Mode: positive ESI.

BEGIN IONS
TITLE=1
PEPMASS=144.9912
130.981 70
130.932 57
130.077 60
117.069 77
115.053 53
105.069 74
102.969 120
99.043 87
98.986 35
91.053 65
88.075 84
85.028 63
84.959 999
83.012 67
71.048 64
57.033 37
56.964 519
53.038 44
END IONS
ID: Fragments with one fitting formula: 83.012 C4H3O2+. Retention 11.4 min.

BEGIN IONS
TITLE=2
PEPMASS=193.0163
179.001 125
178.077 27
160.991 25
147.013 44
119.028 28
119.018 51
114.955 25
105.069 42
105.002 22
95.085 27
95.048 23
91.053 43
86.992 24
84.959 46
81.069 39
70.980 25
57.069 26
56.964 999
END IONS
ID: Reads as calcium adduct ion (CaC8H9O3+). A better scan would help confirm this. Retention 11.3 min.

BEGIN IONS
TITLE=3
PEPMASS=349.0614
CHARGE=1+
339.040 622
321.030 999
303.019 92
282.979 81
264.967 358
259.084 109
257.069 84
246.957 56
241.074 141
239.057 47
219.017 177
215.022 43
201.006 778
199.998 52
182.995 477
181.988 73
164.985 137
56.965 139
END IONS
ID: Reads as metal adduct ion. Retention 11.4 min.

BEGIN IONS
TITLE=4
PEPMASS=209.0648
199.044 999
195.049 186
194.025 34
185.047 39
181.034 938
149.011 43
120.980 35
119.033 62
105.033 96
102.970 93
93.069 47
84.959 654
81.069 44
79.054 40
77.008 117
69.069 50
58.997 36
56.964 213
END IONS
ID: Precursor loses C2H4 to 181.034. Fragments with one fitting formula: 119.033 C4H7O4+. Retention 11.3 min.

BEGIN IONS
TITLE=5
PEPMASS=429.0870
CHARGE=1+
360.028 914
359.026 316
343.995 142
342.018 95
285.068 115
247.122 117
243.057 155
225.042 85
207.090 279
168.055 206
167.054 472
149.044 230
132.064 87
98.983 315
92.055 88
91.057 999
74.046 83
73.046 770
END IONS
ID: Reads as siloxane background ion. A better scan would help confirm this. Retention 11.3 min.

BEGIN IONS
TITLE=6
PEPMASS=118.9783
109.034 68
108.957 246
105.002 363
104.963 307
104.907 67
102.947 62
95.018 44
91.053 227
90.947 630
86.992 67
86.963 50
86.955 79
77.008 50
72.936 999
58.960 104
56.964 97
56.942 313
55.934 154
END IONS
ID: Reads as iron adduct ion (FeC2H7O2+). Retention 11.3 min.

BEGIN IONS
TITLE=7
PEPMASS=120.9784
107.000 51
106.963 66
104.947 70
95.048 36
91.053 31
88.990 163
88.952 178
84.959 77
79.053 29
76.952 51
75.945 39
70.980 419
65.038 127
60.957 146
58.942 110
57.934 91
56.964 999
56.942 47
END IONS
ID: Reads as inorganic or metal-containing ion. A better scan would help confirm this. Retention 11.3 min.

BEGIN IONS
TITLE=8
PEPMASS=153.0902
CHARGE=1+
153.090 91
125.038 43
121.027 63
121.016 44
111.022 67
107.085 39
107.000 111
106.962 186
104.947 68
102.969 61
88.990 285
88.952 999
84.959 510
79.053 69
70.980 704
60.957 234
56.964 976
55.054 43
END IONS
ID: C9H13O2+; most likely C9H12O2 as [M+H]+. No structure assigned. Some main peaks are unassigned, so the spectrum may be mixed. Retention 11.4 min.

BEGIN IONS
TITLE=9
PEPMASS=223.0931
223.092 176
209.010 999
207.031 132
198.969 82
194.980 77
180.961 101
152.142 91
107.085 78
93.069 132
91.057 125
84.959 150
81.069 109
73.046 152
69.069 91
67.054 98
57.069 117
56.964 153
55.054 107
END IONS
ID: C10H16NaO4+; most likely C10H16O4 as [M+Na]+. No structure assigned. Some main peaks are unassigned, so the spectrum may be mixed. Retention 11.4 min.

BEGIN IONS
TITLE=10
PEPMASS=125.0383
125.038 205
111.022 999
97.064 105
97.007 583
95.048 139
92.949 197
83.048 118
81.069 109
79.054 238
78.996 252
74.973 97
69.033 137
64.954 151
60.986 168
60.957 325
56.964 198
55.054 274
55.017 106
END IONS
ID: Precursor loses C2H4 to 97.007, C2H6O to 78.996. Retention 11.4 min.

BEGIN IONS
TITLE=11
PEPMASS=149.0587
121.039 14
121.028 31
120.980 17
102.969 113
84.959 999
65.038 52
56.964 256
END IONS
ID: Tentative composition C9H9O2+. This spectrum alone may not be enough to confirm it. Some main peaks are unassigned, so the spectrum may be mixed. Retention 11.4 min.

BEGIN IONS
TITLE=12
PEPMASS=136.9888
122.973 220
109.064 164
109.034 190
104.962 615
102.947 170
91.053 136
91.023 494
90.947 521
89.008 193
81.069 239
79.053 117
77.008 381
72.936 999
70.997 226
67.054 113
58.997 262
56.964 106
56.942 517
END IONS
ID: Reads as iron adduct ion (FeC2H9O3+). Retention 11.4 min.

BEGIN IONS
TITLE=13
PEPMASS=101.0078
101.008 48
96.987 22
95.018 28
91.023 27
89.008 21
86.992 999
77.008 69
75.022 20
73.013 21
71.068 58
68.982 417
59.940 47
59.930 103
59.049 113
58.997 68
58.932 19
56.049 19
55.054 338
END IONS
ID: Reads as magnesium adduct ion (MgC2H5O3+). Retention 11.3 min.

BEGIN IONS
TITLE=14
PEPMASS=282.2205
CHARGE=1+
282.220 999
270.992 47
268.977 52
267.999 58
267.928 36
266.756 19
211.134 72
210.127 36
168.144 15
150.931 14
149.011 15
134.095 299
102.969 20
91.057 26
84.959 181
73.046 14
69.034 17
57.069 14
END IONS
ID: Ion formula C20H28N+; adduct and structure open. Retention 11.3 min.

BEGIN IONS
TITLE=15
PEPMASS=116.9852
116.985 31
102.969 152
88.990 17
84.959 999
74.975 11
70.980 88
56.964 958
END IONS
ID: Reads as inorganic or metal-containing ion. Retention 11.4 min.

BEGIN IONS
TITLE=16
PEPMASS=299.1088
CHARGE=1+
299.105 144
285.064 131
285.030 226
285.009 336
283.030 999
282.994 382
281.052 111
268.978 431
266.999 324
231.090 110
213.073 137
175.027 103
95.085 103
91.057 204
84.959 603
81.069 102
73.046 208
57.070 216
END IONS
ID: Tentative composition C12H20NaO7+. This spectrum alone may not be enough to confirm it. Retention 11.4 min.

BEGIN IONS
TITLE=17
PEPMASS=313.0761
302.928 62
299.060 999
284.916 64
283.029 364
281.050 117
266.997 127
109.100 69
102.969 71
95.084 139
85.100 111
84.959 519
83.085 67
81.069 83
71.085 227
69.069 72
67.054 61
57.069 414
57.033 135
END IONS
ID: Precursor loses CH4O to 281.050. Fragments with one fitting formula: 109.100 C8H13+, 95.084 C7H11+, 85.100 C6H13+, 83.085 C6H11+, 81.069 C6H9+, 71.085 C5H11+, 69.069 C5H9+, 67.054 C5H7+, 57.069 C4H9+, 57.033 C3H5O+. Retention 11.4 min.

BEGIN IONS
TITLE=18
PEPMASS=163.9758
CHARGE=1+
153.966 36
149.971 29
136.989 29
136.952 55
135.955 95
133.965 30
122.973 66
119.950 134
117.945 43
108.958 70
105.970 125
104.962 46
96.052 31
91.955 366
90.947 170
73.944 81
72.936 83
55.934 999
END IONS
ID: Reads as inorganic or metal-containing ion. Retention 11.4 min.

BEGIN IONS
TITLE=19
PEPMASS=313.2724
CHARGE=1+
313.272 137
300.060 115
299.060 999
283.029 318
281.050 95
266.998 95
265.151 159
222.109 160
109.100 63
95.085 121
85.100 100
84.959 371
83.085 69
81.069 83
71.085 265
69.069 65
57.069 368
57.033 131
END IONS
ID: Ion formula C19H37O3+; adduct and structure open. A better scan would help confirm this. Some main peaks are unassigned, so the spectrum may be mixed. Retention 11.4 min.

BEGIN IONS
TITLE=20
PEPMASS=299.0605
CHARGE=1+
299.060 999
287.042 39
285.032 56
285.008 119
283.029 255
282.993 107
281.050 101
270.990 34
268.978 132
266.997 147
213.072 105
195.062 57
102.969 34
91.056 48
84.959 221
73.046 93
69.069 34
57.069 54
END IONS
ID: Fragments with one fitting formula: 69.069 C5H9+, 57.069 C4H9+. Retention 11.3 min.

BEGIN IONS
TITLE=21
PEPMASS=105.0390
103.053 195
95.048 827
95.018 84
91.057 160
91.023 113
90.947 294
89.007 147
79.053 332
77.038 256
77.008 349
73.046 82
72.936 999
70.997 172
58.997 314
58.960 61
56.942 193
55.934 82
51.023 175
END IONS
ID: Precursor loses C2H4 to 77.008, C2H6O to 58.997. Retention 11.3 min.

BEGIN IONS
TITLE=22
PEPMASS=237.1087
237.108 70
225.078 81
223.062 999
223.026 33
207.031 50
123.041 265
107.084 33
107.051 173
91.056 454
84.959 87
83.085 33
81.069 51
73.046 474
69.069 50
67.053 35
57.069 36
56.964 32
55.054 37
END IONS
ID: Reads as siloxane background ion. Retention 11.3 min.

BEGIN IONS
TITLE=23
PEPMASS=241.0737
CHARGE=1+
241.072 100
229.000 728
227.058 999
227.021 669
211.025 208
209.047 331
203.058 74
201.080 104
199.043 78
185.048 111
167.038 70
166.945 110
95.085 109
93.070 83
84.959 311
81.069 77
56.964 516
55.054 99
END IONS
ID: Precursor loses CH4O to 209.047. Fragments with one fitting formula: 95.085 C7H11+, 93.070 C7H9+, 81.069 C6H9+, 55.054 C4H7+. Retention 11.4 min.

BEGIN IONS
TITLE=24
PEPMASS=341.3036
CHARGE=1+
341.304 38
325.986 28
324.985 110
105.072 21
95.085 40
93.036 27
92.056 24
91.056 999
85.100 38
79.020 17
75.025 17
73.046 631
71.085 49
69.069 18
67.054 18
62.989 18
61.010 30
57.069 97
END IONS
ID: Ion formula C21H41O3+; adduct and structure open. A better scan would help confirm this. Some main peaks are unassigned, so the spectrum may be mixed. Retention 11.3 min.

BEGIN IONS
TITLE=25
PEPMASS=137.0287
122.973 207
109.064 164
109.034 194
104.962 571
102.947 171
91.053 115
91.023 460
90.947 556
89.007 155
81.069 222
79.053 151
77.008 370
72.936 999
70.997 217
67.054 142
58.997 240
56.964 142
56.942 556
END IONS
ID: Precursor loses CO to 109.034, CH2O2 to 91.023, C2H4O2 to 77.008. Fragments with one fitting formula: 91.053 C7H7+. Retention 11.3 min.

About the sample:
Sample origin: Homo sapiens
MS platform: Orbitrap Fusion Lumos
Material: plasma (NIST SRM 1950)
Extract: cold ethanol protein precipitation
Method: C18 HSS T3, positive mode
Study: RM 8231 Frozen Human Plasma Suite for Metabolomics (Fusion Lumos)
